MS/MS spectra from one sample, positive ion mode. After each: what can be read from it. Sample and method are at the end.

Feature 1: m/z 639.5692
over 60%: 307.2990 [C21H39O+]
25 to 60%: 639.5673 [C43H75O3+ (precursor)]	312.2978	254.0408	121.1009 [C9H13+]	95.0852 [C7H11+]
5 to 25%: 313.2527 [C22H33O+]	311.2941 [C20H39O2+]	284.2662	283.2625 [C18H35O2+]	149.1322 [C11H17+]	135.1165 [C10H15+]	123.1167 [C9H15+]	109.1010 [C8H13+]	107.0851 [C8H11+]	97.1009 [C7H13+]	97.0645 [C6H9O+]	93.0696 [C7H9+]
Assignment: Ion formula probably C43H75O3+. Observed at 60.5 min.

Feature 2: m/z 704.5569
over 60%: 392.3280 [C21H47NO3P+]
5 to 25%: 686.6220	364.2983	313.2981
up to 5%: 341.3266
Assignment: Ion formula probably C39H79NO7P+. This scan alone may not settle the call. Observed at 60.5 min.

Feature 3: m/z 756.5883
over 60%: 390.3048
25 to 60%: 418.3076 [C22H45NO4P+]	367.3315
5 to 25%: 738.6177	615.6442	339.2991
up to 5%: 393.2990
Assignment: Tentatively the lipid PE O-38:3 (C43H82NO7P, [M+H]+). This scan alone may not settle the call. Observed at 60.7 min.

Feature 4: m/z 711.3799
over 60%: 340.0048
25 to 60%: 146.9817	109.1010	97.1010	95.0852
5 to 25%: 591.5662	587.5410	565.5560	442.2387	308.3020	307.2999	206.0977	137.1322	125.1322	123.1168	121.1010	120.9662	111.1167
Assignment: Low-mass fragments fit 137.1322 C10H17+, 125.1322 C9H17+, 123.1168 C9H15+, 121.1010 C9H13+, 111.1167 C8H15+, 109.1010 C8H13+, 97.1010 C7H13+, 95.0852 C7H11+. Observed at 60.9 min.

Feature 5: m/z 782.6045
over 60%: 641.6481 [C44H83NO+•]
25 to 60%: 723.5585 [C42H78NO6P+•]	421.3536
5 to 25%: 764.6506	422.3451	420.3738	393.3315	362.3037 [C23H40NO2+]
up to 5%: 763.7280	602.7405	599.5695	394.2986	392.3028	390.3282	363.2738	361.3058
Assignment: Ion formula probably C45H85NO7P+. Likely class: Glycerophospholipids. This scan alone may not settle the call. Observed at 61.0 min.

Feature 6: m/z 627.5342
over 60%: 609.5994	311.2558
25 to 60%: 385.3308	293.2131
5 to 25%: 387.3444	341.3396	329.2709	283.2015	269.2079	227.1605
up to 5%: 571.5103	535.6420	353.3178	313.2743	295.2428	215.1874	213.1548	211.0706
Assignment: Ion formula probably C41H71O4+. Observed at 61.1 min.

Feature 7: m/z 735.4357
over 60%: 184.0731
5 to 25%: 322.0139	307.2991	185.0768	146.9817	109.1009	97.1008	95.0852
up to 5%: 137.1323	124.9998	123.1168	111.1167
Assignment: Low-mass fragments fit 109.1009 C8H13+, 97.1008 C7H13+, 95.0852 C7H11+. Observed at 61.1 min.

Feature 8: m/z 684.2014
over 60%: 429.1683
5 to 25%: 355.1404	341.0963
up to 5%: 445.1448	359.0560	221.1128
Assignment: Likely siloxane background ion. This scan alone may not settle the call. Observed at 61.3 min.

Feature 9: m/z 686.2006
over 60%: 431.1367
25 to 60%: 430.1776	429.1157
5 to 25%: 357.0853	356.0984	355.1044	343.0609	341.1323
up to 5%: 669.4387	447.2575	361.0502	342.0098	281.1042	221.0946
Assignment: Likely siloxane background ion. This scan alone may not settle the call. Observed at 61.3 min.

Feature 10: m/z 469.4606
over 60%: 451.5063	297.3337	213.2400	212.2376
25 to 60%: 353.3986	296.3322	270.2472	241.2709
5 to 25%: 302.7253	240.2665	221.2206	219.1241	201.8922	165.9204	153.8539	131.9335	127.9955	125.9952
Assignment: Ion formula probably C30H61O3+. This scan alone may not settle the call. Observed at 61.3 min.

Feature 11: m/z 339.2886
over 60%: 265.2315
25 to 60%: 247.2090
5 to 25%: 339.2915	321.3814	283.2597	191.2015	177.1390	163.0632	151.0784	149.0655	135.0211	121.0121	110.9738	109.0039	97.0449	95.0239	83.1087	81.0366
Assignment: Ion formula probably C21H39O3+. This scan alone may not settle the call. Some main peaks are unassigned, so the spectrum may be mixed. Observed at 61.3 min.

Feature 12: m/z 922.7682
over 60%: 313.2733 [C19H37O3+]	277.2162 [C18H29O2+]	109.1010 [C8H13+]	95.0852 [C7H11+]
25 to 60%: 739.5212	593.5121 [C37H69O5+]	575.5035 [C37H67O4+]	451.3782 [C28H51O4+]	295.2266 [C18H31O3+]	259.2063 [C18H27O+]	165.1271 [C11H17O+]	161.1325 [C12H17+]	147.1170 [C11H15+]	133.1013 [C10H13+]	123.1167 [C9H15+]	121.1011 [C9H13+]	107.0853 [C8H11+]	93.0696 [C7H9+]
Assignment: Ion formula probably C55H104NO9+. Observed at 61.5 min.

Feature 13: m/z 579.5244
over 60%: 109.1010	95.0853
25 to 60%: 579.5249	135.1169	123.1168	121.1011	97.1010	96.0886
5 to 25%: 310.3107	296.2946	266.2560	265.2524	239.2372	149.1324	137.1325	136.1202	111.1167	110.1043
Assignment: Candidate ion formulas, none certain: C39H67N2O+, score 0.10. Low-mass fragments fit 149.1324 C11H17+, 137.1325 C10H17+, 135.1169 C10H15+, 123.1168 C9H15+, 121.1011 C9H13+, 111.1167 C8H15+, 109.1010 C8H13+, 97.1010 C7H13+, 95.0853 C7H11+. Observed at 61.5 min.

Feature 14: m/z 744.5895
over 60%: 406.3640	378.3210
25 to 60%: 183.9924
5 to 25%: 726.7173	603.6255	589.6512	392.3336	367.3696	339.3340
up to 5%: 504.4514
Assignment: Ion formula probably C42H83NO7P+. This scan alone may not settle the call. Observed at 61.5 min.

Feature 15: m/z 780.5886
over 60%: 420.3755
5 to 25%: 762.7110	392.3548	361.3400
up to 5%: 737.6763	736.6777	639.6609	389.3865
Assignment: Composition C45H83NO7P+; not identified further. This scan alone may not settle the call. Observed at 61.6 min.

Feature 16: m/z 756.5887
over 60%: 420.3134	392.3075
25 to 60%: 738.6263	364.2570
5 to 25%: 615.6291	418.2974	393.3250 [C24H43NO3+•]	390.2645 [C23H36NO4+]	367.3298	365.3117	337.2789
up to 5%: 339.2625	294.2908
Assignment: Ion formula probably C43H83NO7P+. Observed at 61.6 min.

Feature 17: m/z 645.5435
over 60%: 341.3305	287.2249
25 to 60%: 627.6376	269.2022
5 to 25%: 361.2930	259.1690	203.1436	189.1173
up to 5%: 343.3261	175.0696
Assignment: Ion formula probably C41H73O5+. This scan alone may not settle the call. Some main peaks are unassigned, so the spectrum may be mixed. Observed at 61.8 min.

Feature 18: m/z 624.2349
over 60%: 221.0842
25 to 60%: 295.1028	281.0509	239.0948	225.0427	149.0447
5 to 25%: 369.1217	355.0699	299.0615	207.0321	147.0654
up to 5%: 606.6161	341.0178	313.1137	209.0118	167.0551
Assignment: Low-mass fragments fit 149.0447 C5H9O5+, 147.0654 C6H11O4+. Observed at 61.9 min.

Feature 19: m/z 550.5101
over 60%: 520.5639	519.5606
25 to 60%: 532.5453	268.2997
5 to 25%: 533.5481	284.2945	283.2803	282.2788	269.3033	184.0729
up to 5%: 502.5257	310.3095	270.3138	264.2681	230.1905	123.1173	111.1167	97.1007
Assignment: Ion formula probably C35H66NO3+. The selected precursor is its M+2 isotope peak. Observed at 62.4 min.

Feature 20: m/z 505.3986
over 60%: 455.4612	123.1167 [C9H15+]	111.1169 [C8H15+]	109.1009 [C8H13+]	97.1009 [C7H13+]	95.0849 [C7H11+]
25 to 60%: 414.2484	137.1325 [C10H17+]	122.0370 [C7H6O2+•]	121.1022	106.0997	92.0146
5 to 25%: 130.9079
Assignment: Ion formula probably C30H53N2O4+. This scan alone may not settle the call. Observed at 62.4 min.

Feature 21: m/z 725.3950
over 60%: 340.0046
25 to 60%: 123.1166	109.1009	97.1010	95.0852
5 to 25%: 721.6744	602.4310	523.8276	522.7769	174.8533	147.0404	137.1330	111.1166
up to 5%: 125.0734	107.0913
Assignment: Low-mass fragments fit 137.1330 C10H17+, 123.1166 C9H15+, 111.1166 C8H15+, 109.1009 C8H13+, 97.1010 C7H13+, 95.0852 C7H11+. Observed at 62.4 min.

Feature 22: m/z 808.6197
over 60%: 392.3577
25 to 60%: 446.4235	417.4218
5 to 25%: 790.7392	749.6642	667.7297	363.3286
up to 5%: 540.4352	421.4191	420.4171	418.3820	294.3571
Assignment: Composition C47H87NO7P+; not identified further. This scan alone may not settle the call. Observed at 62.5 min.

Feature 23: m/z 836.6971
over 60%: 292.2999 [C20H38N+]
5 to 25%: 777.5982	658.6494 [C44H84NO2+]	656.6340 [C44H82NO2+]	653.6050 [C41H81O5+]	310.3104 [C20H40NO+]	280.2998 [C19H38N+]	264.2685 [C18H34N+]	184.0734
up to 5%: 674.6436	652.5996	644.6342 [C43H82NO2+]	294.3153	146.9818
Assignment: Tentatively the lipid HexCer 44:3;O2 (C50H93NO8, [M+H]+). Observed at 62.5 min.

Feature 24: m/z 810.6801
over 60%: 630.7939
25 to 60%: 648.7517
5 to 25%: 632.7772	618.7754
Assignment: Composition C48H92NO8+; not identified further. This scan alone may not settle the call. Some main peaks are unassigned, so the spectrum may be mixed. Observed at 62.7 min.

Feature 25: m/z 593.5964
over 60%: 310.3104 [C20H40NO+]
25 to 60%: 327.3370 [C20H43N2O+]
5 to 25%: 309.3270 [C20H41N2+]
up to 5%: 311.3141
Assignment: Likely CCCCCCCCCCCCCCCCCC(=O)NCCNC(=O)CCCCCCCCCCCCCCCCC or a close isomer (C38H76N2O2, [M+H]+). Observed at 62.7 min.
Possible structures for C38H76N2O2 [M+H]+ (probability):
CCCCCCCCCCCCCCCCCC(=O)NCCNC(=O)CCCCCCCCCCCCCCCCC (0.75)
none of these (0.25)

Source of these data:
Source: Homo sapiens
Mass spectrometer: LTQ Orbitrap Velos
Method: lipidomics, positive mode
Time: 3 hours
Treatment: icMERS-CoV infection
Material: Calu-3 2B4 cells
Dataset: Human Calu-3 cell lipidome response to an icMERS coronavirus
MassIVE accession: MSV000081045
